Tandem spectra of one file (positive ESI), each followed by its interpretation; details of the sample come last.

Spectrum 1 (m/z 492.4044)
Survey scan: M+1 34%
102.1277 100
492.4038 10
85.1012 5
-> Best ion formula, uncertain: C30H54NO4+. A better scan would help confirm this. Elutes at 20.5 min. Collision energy 21.
Peak formulas, by exact mass: 85.1012 = C6H13+; 492.4038 = C30H54NO4+ (precursor)

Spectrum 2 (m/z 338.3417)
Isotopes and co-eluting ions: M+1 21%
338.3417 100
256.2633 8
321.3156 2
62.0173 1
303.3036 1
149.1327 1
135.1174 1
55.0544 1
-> C22H44NO+; most likely C22H43NO as [M+H]+. No structure assigned. Elutes at 20.5 min. Collision energy 21.
Possible structures for C22H43NO [M+H]+ (probability): N-cyclohexylhexadecanamide, CCCCCCCCCCCCCCCC(=O)NC1CCCCC1 11%; other 89%
Peak formulas, by exact mass: 55.0544 = C4H7+; 135.1174 = C10H15+; 149.1327 = C11H17+; 256.2633 = C16H34NO+; 303.3036 = C22H39+; 321.3156 = C22H41O+; 338.3417 = C22H44NO+ (precursor)

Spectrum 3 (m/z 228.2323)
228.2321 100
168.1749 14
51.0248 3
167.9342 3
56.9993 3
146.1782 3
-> C14H30NO+; most likely C14H29NO as [M+H]+. No structure assigned. Elutes at 20.8 min. Collision energy 21.
Peak formulas, by exact mass: 168.1749 = C11H22N+; 228.2321 = C14H30NO+ (precursor)

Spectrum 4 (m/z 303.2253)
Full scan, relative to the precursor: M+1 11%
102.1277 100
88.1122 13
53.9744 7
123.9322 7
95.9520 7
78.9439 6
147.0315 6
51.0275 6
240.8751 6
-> Unassigned. Elutes at 20.9 min. Collision energy 21.

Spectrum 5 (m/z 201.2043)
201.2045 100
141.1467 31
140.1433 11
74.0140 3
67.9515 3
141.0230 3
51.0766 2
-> The ion is C12H26NO+. The selected precursor is its M+1 isotope peak. Elutes at 20.8 min. Collision energy 21.

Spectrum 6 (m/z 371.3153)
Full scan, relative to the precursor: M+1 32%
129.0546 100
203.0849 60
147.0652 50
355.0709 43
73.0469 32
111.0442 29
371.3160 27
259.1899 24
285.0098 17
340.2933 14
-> The ion is C22H43O4+. A better scan would help confirm this. Elutes at 20.6 min. Collision energy 21.

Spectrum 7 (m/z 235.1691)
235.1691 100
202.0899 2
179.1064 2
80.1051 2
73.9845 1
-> The ion is C15H23O2+. A better scan would help confirm this. Elutes at 20.8 min. Collision energy 21.

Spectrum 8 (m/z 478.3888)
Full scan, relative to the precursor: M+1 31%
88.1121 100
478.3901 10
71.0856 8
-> Best ion formula, uncertain: C29H52NO4+. Elutes at 20.4 min. Collision energy 21.
Peak formulas, by exact mass: 71.0856 = C5H11+; 88.1121 = C5H14N+; 478.3901 = C29H52NO4+ (precursor)

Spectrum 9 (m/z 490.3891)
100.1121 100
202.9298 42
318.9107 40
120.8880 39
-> Best ion formula, uncertain: C30H52NO4+. Elutes at 20.6 min. Collision energy 21.

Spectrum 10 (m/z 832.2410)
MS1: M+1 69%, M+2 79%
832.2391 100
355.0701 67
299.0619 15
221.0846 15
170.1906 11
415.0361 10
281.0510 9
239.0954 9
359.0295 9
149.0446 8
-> Not annotated. Elutes at 20.8 min. Collision energy 21.

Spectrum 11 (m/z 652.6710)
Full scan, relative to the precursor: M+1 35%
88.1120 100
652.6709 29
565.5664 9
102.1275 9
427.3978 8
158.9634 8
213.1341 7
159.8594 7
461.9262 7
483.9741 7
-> Unknown. Elutes at 20.7 min. Collision energy 21.

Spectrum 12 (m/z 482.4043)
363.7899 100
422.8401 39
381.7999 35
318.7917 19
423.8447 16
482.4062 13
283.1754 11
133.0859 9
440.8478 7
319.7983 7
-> Best ion formula, uncertain: C25H56NO7+. The call may need more than this one scan. Much of the strong signal is not assigned to this ion. The spectrum may be mixed. Elutes at 20.5 min. Collision energy 21.

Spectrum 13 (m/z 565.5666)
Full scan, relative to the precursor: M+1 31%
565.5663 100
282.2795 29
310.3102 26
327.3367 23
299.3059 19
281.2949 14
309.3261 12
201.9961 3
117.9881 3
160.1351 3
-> [M+H]+ of C36H72N2O2; probably N-[2-(hexadecanoylamino)ethyl]octadecanamide, CCCCCCCCCCCCCCCCCC(=O)NCCNC(=O)CCCCCCCCCCCCCCC or a near isomer. Elutes at 20.5 min. Collision energy 21.
Possible structures for C36H72N2O2 [M+H]+ (probability): N-[2-(hexadecanoylamino)ethyl]octadecanamide, CCCCCCCCCCCCCCCCCC(=O)NCCNC(=O)CCCCCCCCCCCCCCC 72%; other 28%
Peak formulas, by exact mass: 281.2949 = C18H37N2+; 282.2795 = C18H36NO+; 299.3059 = C18H39N2O+; 309.3261 = C20H41N2+; 310.3102 = C20H40NO+; 327.3367 = C20H43N2O+; 565.5663 = C36H73N2O2+ (precursor)

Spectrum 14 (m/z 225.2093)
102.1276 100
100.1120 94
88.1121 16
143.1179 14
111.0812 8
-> No annotation. The spectrum may be mixed. Elutes at 20.6 min. Collision energy 21.

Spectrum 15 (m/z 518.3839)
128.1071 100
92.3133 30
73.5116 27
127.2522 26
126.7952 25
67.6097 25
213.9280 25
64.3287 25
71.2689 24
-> Best ion formula, uncertain: C31H52NO5+. A better scan would help confirm this. Much of the strong signal is not assigned to this ion. Elutes at 20.6 min. Collision energy 21.

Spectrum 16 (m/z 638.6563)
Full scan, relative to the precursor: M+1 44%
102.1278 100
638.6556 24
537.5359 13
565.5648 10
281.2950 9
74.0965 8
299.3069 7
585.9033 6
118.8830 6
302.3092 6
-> Candidate ion formulas, none certain: C40H84N3O2+ 0.16. Elutes at 20.5 min. Collision energy 21.

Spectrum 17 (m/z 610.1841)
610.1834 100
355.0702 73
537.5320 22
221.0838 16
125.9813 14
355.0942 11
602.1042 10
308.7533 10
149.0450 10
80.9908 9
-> Reads as siloxane background ion. A better scan would help confirm this. Elutes at 20.9 min. Collision energy 21.

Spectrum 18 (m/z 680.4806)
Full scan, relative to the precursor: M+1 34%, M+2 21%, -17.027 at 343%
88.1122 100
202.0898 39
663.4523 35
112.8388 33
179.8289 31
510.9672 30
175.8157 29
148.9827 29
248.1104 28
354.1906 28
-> The ion is C42H67NO4P+. Another ion of the same compound would help confirm this. Much of the strong signal is not assigned to this ion. Elutes at 20.8 min. Collision energy 21.

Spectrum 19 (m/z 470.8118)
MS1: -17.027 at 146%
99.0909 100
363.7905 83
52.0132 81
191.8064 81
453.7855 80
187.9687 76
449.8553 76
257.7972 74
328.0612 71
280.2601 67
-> Reads as inorganic or metal-containing ion. Elutes at 20.6 min. Collision energy 21.

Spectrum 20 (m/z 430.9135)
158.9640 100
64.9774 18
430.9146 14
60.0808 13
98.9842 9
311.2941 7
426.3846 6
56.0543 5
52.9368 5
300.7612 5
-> Reads as inorganic or metal-containing ion. A better scan would help confirm this. Elutes at 20.8 min. Collision energy 21.

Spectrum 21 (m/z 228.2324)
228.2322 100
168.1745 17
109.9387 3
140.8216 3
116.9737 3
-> Best ion formula, uncertain: C14H30NO+. Elutes at 20.4 min. Collision energy 21.
Peak formulas, by exact mass: 168.1745 = C11H22N+; 228.2322 = C14H30NO+ (precursor)

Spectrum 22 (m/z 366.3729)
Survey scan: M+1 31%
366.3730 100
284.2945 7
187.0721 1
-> Best ion formula, uncertain: C24H48NO+. A better scan would help confirm this. Elutes at 20.4 min. Collision energy 21.
Possible structures for C24H47NO [M+H]+ (probability): N-cyclohexyloctadecanamide, CCCCCCCCCCCCCCCCCC(=O)NC1CCCCC1 11%; other 89%
Peak formulas, by exact mass: 284.2945 = C18H38NO+; 366.3730 = C24H48NO+ (precursor)

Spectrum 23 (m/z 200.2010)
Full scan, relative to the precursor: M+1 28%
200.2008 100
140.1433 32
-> C12H26NO+; most likely C12H25NO as [M+H]+. No structure assigned. Elutes at 20.7 min. Collision energy 21.
Peak formulas, by exact mass: 140.1433 = C9H18N+; 200.2008 = C12H26NO+ (precursor)

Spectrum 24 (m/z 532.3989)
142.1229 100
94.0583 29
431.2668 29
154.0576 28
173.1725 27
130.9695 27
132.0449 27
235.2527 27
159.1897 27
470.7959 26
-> Best ion formula, uncertain: C32H54NO5+. A better scan would help confirm this. Much of the strong signal is not assigned to this ion. The spectrum may be mixed. Elutes at 20.7 min. Collision energy 21.

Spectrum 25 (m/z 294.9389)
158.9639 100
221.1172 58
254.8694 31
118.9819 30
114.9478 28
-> Reads as inorganic or metal-containing ion. Elutes at 20.8 min. Collision energy 21.

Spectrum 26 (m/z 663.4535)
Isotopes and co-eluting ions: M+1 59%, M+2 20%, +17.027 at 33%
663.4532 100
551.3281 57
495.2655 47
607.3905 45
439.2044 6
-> [M+H]+ of C42H63O4P, probably Tris(2,4-di-tert-butylphenyl)phosphate, CC(C)(C)c1ccc(OP(=O)(Oc2ccc(C(C)(C)C)cc2C(C)(C)C)Oc2ccc(C(C)(C)C)cc2C(C)(C)C)c(C(C)(C)C)c1. Elutes at 20.9 min. Collision energy 21.
Possible structures for C42H63O4P [M+H]+ (probability): Tris(2,4-di-tert-butylphenyl)phosphate, CC(C)(C)c1ccc(OP(=O)(Oc2ccc(C(C)(C)C)cc2C(C)(C)C)Oc2ccc(C(C)(C)C)cc2C(C)(C)C)c(C(C)(C)C)c1 81%; other 19%
Peak formulas, by exact mass: 439.2044 = C26H32O4P+; 495.2655 = C30H40O4P+; 551.3281 = C34H48O4P+; 607.3905 = C38H56O4P+; 663.4532 = C42H64O4P+ (precursor)

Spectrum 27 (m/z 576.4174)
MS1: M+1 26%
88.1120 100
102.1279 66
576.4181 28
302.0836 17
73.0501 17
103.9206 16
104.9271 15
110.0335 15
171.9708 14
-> Not annotated. Elutes at 20.7 min. Collision energy 21.

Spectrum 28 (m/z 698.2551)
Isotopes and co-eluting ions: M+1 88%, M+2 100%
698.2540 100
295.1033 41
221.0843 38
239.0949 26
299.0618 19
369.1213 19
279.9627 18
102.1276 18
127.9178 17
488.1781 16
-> Reads as siloxane background ion. A better scan would help confirm this. Elutes at 20.5 min. Collision energy 21.

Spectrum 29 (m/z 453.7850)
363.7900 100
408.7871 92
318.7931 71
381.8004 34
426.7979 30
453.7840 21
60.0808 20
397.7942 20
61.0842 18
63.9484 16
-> Reads as inorganic or metal-containing ion. The spectrum may be mixed. Elutes at 20.6 min. Collision energy 21.

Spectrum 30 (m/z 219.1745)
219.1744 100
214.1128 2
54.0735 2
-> Best ion formula, uncertain: C15H23O+. A better scan would help confirm this. Elutes at 20.7 min. Collision energy 21.

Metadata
Sample origin: Homo sapiens; human cytomegalovirus
MS platform: Thermo Orbitrap Exploris 240
Preparation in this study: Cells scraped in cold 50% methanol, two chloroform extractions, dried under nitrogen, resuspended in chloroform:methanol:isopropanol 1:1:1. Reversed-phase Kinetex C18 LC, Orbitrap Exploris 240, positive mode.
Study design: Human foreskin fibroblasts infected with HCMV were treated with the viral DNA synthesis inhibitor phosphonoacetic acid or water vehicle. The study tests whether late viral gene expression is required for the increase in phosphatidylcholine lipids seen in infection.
Sample: strain: primary human foreskin fibroblasts (HFF); time: 72 hours post infection; method: positive mode, reversed phase C18; treatment: HCMV infection with vehicle (water); material: cultured primary fibroblast cells
Title: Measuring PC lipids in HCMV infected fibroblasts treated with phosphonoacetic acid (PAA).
